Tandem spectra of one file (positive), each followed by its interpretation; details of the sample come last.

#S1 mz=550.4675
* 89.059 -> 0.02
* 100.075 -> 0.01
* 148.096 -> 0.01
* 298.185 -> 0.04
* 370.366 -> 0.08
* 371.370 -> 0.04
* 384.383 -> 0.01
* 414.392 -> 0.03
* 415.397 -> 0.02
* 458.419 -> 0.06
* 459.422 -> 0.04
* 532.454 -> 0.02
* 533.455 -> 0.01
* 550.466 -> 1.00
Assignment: Small ions: 148.096 C6H14NO3+, 100.075 C5H10NO+, 89.059 C4H9O2+. Eluted at 565 s.

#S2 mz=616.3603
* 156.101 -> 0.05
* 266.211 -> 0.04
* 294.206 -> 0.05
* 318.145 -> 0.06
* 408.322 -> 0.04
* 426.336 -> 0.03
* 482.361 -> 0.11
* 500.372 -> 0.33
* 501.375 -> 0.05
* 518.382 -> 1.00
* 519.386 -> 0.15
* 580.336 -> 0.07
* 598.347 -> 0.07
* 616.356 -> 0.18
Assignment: Precursor loses H3PO4 to 518.382. Small ions: 156.101 C8H14NO2+. Eluted at 547 s.

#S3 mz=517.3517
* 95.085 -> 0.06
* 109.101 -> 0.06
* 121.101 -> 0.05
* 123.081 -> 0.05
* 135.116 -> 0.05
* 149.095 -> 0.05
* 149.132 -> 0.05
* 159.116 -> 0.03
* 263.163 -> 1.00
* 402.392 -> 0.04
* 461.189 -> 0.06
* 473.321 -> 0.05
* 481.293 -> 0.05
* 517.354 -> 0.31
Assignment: Tentative composition C31H49O6+. Eluted at 581 s.
Peak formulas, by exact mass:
- 95.085 C7H11+
- 109.101 C8H13+
- 121.101 C9H13+
- 123.081 C8H11O+
- 135.116 C10H15+
- 149.095 C10H13O+
- 149.132 C11H17+
- 263.163 C16H23O3+
- 517.354 C31H49O6+ (precursor)

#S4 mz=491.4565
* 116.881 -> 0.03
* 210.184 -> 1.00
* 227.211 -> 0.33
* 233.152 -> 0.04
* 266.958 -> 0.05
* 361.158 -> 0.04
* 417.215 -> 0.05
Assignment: Ion C31H59N2O2+, likely [M+H]+ of C31H58N2O2; structure open. Eluted at 673 s.
Peak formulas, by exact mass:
- 210.184 C13H24NO+
- 227.211 C13H27N2O+

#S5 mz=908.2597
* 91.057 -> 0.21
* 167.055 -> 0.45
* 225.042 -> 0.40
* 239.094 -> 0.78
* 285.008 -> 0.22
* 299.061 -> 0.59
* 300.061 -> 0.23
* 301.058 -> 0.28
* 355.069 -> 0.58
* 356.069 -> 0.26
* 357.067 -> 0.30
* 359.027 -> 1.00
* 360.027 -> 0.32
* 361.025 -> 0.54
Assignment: Likely siloxane background ion. Eluted at 775 s.

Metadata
Source given for the study: environmental samples
Mass spectrometer: LTQ Orbitrap Elite
Extract: PPL solid-phase extraction
Method: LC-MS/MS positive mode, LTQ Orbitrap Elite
Latitude and longitude as deposited: 32.87 N, 117.26 W
Setting: surf zone
Material: seawater or river water
Dataset: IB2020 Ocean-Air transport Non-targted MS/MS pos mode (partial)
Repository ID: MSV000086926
